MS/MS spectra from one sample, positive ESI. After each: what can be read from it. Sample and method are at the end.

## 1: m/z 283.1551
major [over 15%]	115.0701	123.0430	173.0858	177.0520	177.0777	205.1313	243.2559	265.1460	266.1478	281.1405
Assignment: Best ion formula, uncertain: C15H23O5+. A better scan would help confirm this. RT = 151 s

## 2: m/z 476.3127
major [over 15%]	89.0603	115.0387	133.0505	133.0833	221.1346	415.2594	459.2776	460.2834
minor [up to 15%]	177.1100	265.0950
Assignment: By mass alone: 115.0387 C5H7O3+, 89.0603 C4H9O2+. Often a marker: 89.0603 (polyethylene glycol unit); isomers are possible. Formula: undetermined. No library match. RT = 151 s

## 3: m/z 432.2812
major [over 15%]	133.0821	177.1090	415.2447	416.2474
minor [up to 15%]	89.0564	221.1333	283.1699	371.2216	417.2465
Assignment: Best ion formula, uncertain: C18H42NO10+. This ion alone may not settle the call. RT = 153 s

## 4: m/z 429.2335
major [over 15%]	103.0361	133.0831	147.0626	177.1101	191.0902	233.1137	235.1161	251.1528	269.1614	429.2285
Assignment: Composition C18H37O11+; not identified further. A better scan would help confirm this. Much of the strong signal is not assigned to this ion. RT = 156 s

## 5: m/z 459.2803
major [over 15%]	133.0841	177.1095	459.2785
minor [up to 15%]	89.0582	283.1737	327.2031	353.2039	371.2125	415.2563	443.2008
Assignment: Composition C20H43O11+; not identified further. RT = 156 s

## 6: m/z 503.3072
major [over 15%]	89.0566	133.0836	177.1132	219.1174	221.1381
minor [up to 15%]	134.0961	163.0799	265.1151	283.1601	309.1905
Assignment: Composition C22H47O12+; not identified further. RT = 157 s

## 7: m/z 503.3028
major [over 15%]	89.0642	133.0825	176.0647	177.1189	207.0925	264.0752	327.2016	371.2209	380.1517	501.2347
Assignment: Composition C22H47O12+; not identified further. A better scan would help confirm this. Much of the strong signal is not assigned to this ion. RT = 158 s

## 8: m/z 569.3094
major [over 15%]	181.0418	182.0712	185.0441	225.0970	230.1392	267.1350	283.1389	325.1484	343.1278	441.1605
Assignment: Best ion formula, uncertain: C24H50NaO13+. This ion alone may not settle the call. RT = 158 s

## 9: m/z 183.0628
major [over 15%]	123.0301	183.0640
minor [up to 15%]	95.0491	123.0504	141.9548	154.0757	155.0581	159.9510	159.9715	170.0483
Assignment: Likely inorganic or metal-containing ion. A better scan would help confirm this. RT = 158 s

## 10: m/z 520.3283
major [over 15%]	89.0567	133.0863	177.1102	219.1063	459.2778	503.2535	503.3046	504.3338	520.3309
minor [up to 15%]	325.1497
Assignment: Best ion formula, uncertain: C22H50NO12+. A better scan would help confirm this. RT = 159 s

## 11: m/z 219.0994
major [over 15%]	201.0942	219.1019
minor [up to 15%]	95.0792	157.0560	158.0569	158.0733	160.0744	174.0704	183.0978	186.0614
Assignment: Composition C13H15O3+; not identified further. A better scan would help confirm this. RT = 159 s

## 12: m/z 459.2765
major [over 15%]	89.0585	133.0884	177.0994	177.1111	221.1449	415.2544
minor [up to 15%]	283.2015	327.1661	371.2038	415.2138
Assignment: Best ion formula, uncertain: C20H43O11+. RT = 160 s

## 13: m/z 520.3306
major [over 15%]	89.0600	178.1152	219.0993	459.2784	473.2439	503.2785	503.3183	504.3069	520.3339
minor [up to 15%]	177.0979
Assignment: Best ion formula, uncertain: C22H50NO12+. A better scan would help confirm this. RT = 160 s

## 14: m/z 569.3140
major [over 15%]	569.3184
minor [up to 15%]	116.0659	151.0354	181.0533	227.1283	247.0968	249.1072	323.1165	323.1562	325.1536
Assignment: Best ion formula, uncertain: C24H50NaO13+. This ion alone may not settle the call. RT = 161 s

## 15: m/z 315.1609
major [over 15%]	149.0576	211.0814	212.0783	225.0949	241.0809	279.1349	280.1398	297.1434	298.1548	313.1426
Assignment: Composition C19H23O4+; not identified further. A better scan would help confirm this. Much of the strong signal is not assigned to this ion. RT = 162 s

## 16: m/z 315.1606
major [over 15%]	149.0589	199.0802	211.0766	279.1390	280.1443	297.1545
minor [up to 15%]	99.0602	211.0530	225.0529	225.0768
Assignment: Likely formula C19H22O4 ([M+H]+, ion C19H23O4+). A better scan would help confirm this. RT = 163 s.
Peaks: 149.0589: C9H9O2+ | 211.0766: C14H11O2+ | 279.1390: C19H19O2+

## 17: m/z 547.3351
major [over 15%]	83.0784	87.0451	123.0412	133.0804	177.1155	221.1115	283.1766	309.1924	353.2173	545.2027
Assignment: Composition C24H51O13+; not identified further. A better scan would help confirm this. Much of the strong signal is not assigned to this ion. RT = 164 s

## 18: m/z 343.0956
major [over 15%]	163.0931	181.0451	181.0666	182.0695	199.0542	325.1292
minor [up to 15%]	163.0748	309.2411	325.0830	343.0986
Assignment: Mass differences fit C6H10O5 to 181.0451. Formula: undetermined. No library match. RT = 164 s

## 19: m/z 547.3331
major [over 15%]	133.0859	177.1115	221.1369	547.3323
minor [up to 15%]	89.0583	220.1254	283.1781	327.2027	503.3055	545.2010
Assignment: [M+H]+ of C24H50O13; best candidate, uncertain: dodecaethylene glycol, OCCOCCOCCOCCOCCOCCOCCOCCOCCOCCOCCOCCO. RT = 169 s.
Peaks: 89.0583: C4H9O2+ | 133.0859: C6H13O3+ | 177.1115: C8H17O4+ | 221.1369: C10H21O5+ | 327.2027: C14H31O8+ | 503.3055: C22H47O12+ | 547.3323: precursor
Possible structures for C24H50O13 [M+H]+ (probability): 52% dodecaethylene glycol, OCCOCCOCCOCCOCCOCCOCCOCCOCCOCCOCCOCCO | 13% OCCOCCOCCOCCOCCOCCCCOCCOCCOCCOCCOCCOO | 4% COC(COCCOCCOCCOCCOCCOCCOCCOCCOCCOCCO)OC | 31% none of these

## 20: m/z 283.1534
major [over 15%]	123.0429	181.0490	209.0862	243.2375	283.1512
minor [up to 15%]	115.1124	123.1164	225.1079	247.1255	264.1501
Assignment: Best ion formula, uncertain: C15H23O5+. RT = 169 s

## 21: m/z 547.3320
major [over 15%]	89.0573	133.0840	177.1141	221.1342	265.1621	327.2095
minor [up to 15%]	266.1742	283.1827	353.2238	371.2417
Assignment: Composition C24H51O13+; not identified further. A better scan would help confirm this. RT = 170 s

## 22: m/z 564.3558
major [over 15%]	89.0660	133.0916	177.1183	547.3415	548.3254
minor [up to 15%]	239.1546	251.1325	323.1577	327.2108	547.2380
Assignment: Composition C24H54NO13+; not identified further. A better scan would help confirm this. RT = 170 s

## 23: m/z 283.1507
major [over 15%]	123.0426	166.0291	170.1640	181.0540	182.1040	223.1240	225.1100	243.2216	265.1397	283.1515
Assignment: Mass differences fit H2O to 265.1397. By mass alone: 170.1640 C9H20N3+. Formula: undetermined. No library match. RT = 171 s

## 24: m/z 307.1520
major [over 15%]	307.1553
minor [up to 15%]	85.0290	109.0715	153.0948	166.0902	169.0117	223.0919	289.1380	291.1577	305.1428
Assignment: By mass alone: 85.0290 C4H5O2+. Formula: undetermined. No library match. RT = 171 s

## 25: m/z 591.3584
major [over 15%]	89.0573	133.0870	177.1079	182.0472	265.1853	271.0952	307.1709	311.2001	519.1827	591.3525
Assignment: Best ion formula, uncertain: C26H55O14+. A better scan would help confirm this. RT = 172 s

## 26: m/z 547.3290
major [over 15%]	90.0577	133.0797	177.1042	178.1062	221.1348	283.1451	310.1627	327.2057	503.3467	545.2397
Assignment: Best ion formula, uncertain: C24H51O13+. A better scan would help confirm this. RT = 173 s

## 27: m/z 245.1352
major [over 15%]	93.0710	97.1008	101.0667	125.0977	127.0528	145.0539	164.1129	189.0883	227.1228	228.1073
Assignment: Mass differences fit NH3 to 228.1073. By mass alone: 93.0710 C7H9+. Formula: undetermined. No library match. RT = 174 s

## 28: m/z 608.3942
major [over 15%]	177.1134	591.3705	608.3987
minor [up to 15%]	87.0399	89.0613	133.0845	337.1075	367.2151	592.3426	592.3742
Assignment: Mass differences fit NH3 to 591.3705. Formula: undetermined. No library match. RT = 175 s

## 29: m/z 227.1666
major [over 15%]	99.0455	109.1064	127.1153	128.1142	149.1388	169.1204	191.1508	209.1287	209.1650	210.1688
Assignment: Formula: undetermined. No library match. RT = 176 s

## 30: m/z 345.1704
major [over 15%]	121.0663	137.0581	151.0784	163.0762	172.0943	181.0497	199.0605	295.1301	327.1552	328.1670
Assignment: Likely formula C20H24O5 ([M+H]+, ion C20H25O5+). Much of the strong signal is not assigned to this ion. RT = 176 s

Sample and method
Organism: Homo sapiens
Acquired on: maXis
Preparation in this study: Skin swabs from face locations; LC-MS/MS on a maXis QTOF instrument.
Sample: treatment: Colgate facial cleanser; time: day 1, 4 hours after first use; material: facial skin swab
Data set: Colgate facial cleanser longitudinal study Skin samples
Tags: Facial cleanser, skin, temporal
Repository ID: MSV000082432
